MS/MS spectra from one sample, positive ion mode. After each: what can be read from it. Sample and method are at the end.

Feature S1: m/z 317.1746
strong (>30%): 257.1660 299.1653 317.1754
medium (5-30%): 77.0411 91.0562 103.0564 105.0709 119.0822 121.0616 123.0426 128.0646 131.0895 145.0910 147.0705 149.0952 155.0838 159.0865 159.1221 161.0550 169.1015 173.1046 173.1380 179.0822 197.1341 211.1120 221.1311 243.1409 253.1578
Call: Ion formula C19H25O4+; adduct and structure open. Retention time: 1385 s.

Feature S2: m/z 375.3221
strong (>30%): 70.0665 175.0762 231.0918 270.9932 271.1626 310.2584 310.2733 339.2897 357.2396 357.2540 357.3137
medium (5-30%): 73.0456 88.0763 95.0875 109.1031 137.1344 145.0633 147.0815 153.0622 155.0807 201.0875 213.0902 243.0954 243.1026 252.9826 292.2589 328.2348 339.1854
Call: Mass differences fit H2O to 357.3137. By mass alone: 88.0763 C4H10NO+. Retention time: 1377 s.

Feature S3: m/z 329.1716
strong (>30%): 98.9843 [H4O4P+]
medium (5-30%): 80.9753 121.0995 174.9998 [C2H8O7P+] 251.9333
weak (<5%): 151.1086
Call: Best ion formula, uncertain: C13H30O7P+. Retention time: 1382 s.

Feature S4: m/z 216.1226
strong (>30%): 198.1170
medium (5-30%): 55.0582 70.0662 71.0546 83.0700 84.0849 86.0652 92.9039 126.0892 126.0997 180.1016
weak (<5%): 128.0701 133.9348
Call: Mass differences fit 2 H2O to 180.1016, C6H10O4 to 70.0662. By mass alone: 70.0662 C4H8N+. Often a marker: 70.0662 (proline immonium); isomers are possible. Retention time: 1370 s.

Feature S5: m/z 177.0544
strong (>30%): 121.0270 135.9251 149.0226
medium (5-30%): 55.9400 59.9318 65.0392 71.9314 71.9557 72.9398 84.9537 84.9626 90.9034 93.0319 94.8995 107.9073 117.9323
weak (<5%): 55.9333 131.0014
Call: Likely formula C10H8O3 ([M+H]+, ion C10H9O3+). Some main peaks are unassigned, so the spectrum may be mixed. Retention time: 1384 s.

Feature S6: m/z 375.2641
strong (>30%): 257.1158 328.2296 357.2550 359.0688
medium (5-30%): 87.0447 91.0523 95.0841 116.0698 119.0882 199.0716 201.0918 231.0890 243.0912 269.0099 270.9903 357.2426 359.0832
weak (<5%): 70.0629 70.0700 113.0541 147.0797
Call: Best ion formula, uncertain: C22H35N2O3+. Retention time: 1372 s.

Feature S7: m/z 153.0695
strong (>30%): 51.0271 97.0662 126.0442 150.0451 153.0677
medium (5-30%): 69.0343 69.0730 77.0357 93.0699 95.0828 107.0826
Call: Unknown. Retention time: 1385 s.

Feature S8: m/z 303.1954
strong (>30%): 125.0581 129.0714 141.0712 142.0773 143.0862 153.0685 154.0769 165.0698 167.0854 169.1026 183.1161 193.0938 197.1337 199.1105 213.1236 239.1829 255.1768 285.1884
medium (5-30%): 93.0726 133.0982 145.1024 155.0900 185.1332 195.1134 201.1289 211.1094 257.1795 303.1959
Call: Ion formula C19H27O3+; adduct and structure open. Retention time: 1379 s.

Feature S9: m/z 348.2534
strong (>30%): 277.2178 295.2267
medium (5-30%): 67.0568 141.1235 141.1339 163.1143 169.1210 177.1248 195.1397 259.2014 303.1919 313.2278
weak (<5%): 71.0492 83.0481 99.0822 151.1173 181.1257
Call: Tentative formulas, best first: C21H34NO3+, score 0.45. Retention time: 1379 s.

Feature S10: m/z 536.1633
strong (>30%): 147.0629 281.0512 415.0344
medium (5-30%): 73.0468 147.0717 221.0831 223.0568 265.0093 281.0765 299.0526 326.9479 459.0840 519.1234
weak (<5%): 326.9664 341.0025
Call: Likely siloxane background ion. A better scan would help confirm this. Retention time: 1373 s.

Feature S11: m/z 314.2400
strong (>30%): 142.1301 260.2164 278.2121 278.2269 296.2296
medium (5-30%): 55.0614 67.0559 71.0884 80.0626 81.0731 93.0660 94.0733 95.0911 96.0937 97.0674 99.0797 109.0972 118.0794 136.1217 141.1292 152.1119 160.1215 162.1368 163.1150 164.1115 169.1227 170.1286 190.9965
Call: Best ion formula, uncertain: C18H33O4+. What was isolated is the M+1 isotope of that ion. Retention time: 1373 s.

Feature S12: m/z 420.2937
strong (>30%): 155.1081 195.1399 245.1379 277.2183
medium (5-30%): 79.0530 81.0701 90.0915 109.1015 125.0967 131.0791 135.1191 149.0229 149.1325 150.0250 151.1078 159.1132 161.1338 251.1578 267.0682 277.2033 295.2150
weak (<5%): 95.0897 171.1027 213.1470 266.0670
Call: By mass alone: 161.1338 C12H17+, 149.1325 C11H17+, 109.1015 C8H13+, 90.0915 C4H12NO+, 81.0701 C6H9+. Retention time: 1374 s.

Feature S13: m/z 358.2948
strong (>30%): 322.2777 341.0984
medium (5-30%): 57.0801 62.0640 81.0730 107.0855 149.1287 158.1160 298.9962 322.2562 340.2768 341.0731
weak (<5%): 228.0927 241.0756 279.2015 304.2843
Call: Best ion formula, uncertain: C20H40NO4+. Some main peaks are unassigned, so the spectrum may be mixed. Retention time: 1382 s.

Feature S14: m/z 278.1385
strong (>30%): 120.0812 [C8H10N+] 166.0797
medium (5-30%): 195.9143 203.0698 [C12H11O3+ (loss of C3H9NO)] 204.0687 219.1795
weak (<5%): 103.0562
Call: Best ion formula, uncertain: C15H20NO4+. Retention time: 1379 s.

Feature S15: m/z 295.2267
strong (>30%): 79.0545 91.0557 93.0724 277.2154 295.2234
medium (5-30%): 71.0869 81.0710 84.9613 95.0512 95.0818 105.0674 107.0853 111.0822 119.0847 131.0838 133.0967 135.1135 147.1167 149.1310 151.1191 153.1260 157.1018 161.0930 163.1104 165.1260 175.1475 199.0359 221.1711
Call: By mass alone: 147.1167 C11H15+, 107.0853 C8H11+, 81.0710 C6H9+, 79.0545 C6H7+. Retention time: 1374 s.

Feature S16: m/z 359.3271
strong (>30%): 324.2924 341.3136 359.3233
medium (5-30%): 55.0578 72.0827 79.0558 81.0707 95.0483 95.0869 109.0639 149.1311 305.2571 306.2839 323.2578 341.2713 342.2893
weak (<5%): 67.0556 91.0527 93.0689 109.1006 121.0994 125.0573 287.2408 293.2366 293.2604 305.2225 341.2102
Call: Ion formula C20H43N2O3+; adduct and structure open. A better scan would help confirm this. Retention time: 1371 s.

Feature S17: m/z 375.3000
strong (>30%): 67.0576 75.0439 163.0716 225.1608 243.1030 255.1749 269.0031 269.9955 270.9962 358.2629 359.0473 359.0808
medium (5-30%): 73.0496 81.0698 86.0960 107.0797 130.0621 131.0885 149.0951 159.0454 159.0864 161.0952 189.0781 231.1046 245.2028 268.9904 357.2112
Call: By mass alone: 86.0960 C5H12N+, 81.0698 C6H9+, 75.0439 C3H7O2+. Retention time: 1384 s.

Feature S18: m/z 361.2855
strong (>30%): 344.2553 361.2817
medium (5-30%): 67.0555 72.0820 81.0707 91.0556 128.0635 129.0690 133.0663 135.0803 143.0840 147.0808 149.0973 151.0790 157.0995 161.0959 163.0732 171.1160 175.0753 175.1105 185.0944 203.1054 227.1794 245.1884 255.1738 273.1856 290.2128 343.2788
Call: By mass alone: 149.0973 C10H13O+, 81.0707 C6H9+, 72.0820 C4H10N+, 67.0555 C5H7+. Retention time: 1386 s.

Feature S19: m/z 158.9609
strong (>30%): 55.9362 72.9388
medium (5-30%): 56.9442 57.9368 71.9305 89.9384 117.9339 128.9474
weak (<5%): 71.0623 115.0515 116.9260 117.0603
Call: Likely inorganic or metal-containing ion. Retention time: 1374 s.

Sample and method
Source given for the study: vinegar
Instrument: Agilent 5977B,  TripleTOF5600
Material: commercial vinegar
Title: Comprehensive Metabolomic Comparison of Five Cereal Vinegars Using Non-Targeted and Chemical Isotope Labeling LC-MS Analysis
